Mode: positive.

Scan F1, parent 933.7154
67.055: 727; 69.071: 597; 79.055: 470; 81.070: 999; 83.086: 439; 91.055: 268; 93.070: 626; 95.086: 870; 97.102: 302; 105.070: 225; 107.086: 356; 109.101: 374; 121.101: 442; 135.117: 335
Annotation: Fragments with one fitting formula: 109.101 C8H13+, 107.086 C8H11+, 105.070 C8H9+, 97.102 C7H13+, 95.086 C7H11+, 93.070 C7H9+, 91.055 C7H7+, 83.086 C6H11+, 81.070 C6H9+, 79.055 C6H7+, 69.071 C5H9+, 67.055 C5H7+. Possible markers: 91.055 (benzyl or tropylium). No confident formula. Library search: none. Retention time: 24.0 min.

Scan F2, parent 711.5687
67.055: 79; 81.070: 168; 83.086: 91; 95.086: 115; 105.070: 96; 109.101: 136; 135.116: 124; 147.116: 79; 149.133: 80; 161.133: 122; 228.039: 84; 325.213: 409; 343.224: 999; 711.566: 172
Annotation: Fragments with one fitting formula: 161.133 C12H17+, 109.101 C8H13+, 105.070 C8H9+, 95.086 C7H11+, 83.086 C6H11+, 81.070 C6H9+. No confident formula. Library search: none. Retention time: 23.8 min.

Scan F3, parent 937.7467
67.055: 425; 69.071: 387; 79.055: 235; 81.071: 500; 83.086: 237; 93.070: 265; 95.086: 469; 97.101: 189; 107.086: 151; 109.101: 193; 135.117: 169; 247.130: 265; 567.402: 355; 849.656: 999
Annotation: Tentative composition C57H102NaO8+. Confidence 0.68. Retention time: 24.0 min.
Peak assignments: m/z 67.055 C5H7+ | m/z 69.071 C5H9+ | m/z 79.055 C6H7+ | m/z 81.071 C6H9+ | m/z 83.086 C6H11+ | m/z 93.070 C7H9+ | m/z 95.086 C7H11+ | m/z 97.101 C7H13+ | m/z 107.086 C8H11+ | m/z 109.101 C8H13+

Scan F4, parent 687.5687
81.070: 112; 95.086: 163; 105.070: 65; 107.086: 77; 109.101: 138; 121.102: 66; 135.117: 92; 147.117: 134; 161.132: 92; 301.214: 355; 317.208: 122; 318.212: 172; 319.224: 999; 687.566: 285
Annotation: Ion C45H76NaO3+, likely [M+Na]+ of C45H76O3; structure open. Retention time: 24.1 min.

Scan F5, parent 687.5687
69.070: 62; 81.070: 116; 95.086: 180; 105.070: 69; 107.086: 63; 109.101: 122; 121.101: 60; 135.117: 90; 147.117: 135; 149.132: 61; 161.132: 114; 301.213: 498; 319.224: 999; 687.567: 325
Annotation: Tentative composition C45H76NaO3+. Retention time: 23.9 min.

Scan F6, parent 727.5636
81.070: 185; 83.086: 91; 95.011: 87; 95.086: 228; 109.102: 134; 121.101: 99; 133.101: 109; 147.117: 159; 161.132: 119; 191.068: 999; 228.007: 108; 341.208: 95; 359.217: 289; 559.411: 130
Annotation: Fragments with one fitting formula: 109.102 C8H13+, 95.086 C7H11+, 83.086 C6H11+, 81.070 C6H9+. No confident formula. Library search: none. Retention time: 23.9 min.

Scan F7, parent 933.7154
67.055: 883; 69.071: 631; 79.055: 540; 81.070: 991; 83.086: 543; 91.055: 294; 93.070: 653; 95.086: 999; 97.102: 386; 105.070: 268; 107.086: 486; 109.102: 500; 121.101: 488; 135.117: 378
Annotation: Fragments with one fitting formula: 109.102 C8H13+, 107.086 C8H11+, 105.070 C8H9+, 97.102 C7H13+, 95.086 C7H11+, 93.070 C7H9+, 91.055 C7H7+, 83.086 C6H11+, 81.070 C6H9+, 79.055 C6H7+, 69.071 C5H9+, 67.055 C5H7+. Possible markers: 91.055 (benzyl or tropylium). No confident formula. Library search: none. Retention time: 23.9 min.

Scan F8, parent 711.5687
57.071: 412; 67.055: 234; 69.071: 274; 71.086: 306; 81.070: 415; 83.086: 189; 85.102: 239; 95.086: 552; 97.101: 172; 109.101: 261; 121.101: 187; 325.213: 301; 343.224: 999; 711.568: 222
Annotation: Tentative composition C47H76NaO3+. Confidence 0.56. Retention time: 23.9 min.
Peak assignments: m/z 57.071 C4H9+ | m/z 67.055 C5H7+ | m/z 69.071 C5H9+ | m/z 71.086 C5H11+ | m/z 81.070 C6H9+ | m/z 83.086 C6H11+ | m/z 85.102 C6H13+ | m/z 95.086 C7H11+ | m/z 97.101 C7H13+ | m/z 109.101 C8H13+ | m/z 711.568 C47H76NaO3+ precursor

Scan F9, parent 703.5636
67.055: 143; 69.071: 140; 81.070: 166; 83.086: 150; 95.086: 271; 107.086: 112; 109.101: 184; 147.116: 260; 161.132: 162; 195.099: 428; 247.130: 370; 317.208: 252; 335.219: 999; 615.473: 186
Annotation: Tentative composition C45H76NaO4+. Retention time: 24.0 min.

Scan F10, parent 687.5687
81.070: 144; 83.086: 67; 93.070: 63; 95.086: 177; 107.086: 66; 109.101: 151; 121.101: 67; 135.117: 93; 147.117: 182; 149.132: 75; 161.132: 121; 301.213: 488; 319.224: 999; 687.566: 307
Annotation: Tentative composition C45H76NaO3+. Retention time: 24.0 min.

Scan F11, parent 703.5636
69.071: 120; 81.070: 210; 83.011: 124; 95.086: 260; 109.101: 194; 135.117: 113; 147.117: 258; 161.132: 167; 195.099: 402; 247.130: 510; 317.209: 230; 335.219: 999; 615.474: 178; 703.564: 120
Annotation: Tentative composition C45H76NaO4+. Retention time: 23.9 min.

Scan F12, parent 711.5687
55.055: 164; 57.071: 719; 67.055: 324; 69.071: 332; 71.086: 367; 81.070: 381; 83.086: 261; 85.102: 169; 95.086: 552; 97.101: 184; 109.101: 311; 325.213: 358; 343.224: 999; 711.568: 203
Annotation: Tentative composition C47H76NaO3+. Confidence 0.56. Retention time: 24.0 min.
Peak assignments: m/z 55.055 C4H7+ | m/z 57.071 C4H9+ | m/z 67.055 C5H7+ | m/z 69.071 C5H9+ | m/z 71.086 C5H11+ | m/z 81.070 C6H9+ | m/z 83.086 C6H11+ | m/z 85.102 C6H13+ | m/z 95.086 C7H11+ | m/z 97.101 C7H13+ | m/z 109.101 C8H13+ | m/z 711.568 C47H76NaO3+ precursor

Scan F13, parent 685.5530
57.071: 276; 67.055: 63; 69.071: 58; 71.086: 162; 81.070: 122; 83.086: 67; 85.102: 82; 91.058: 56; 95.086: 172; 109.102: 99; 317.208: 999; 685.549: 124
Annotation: Ion C45H74NaO3+, likely [M+Na]+ of C45H74O3; structure open. Retention time: 24.0 min.

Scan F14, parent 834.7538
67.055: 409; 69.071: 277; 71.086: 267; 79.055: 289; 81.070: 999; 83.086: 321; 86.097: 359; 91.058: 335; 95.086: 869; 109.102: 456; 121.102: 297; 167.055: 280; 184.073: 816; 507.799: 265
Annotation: Fragments with one fitting formula: 109.102 C8H13+, 95.086 C7H11+, 86.097 C5H12N+, 83.086 C6H11+, 81.070 C6H9+, 79.055 C6H7+, 69.071 C5H9+, 67.055 C5H7+. No confident formula. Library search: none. Retention time: 24.0 min.

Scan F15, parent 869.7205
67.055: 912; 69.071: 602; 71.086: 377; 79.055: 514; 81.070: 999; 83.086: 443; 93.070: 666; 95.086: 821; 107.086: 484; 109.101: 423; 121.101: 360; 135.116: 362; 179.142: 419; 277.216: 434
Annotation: Fragments with one fitting formula: 109.101 C8H13+, 107.086 C8H11+, 95.086 C7H11+, 93.070 C7H9+, 83.086 C6H11+, 81.070 C6H9+, 79.055 C6H7+, 71.086 C5H11+, 69.071 C5H9+, 67.055 C5H7+. No confident formula. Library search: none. Retention time: 23.9 min.

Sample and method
Organism: Homo sapiens
Instrument: Q Exactive Plus
Run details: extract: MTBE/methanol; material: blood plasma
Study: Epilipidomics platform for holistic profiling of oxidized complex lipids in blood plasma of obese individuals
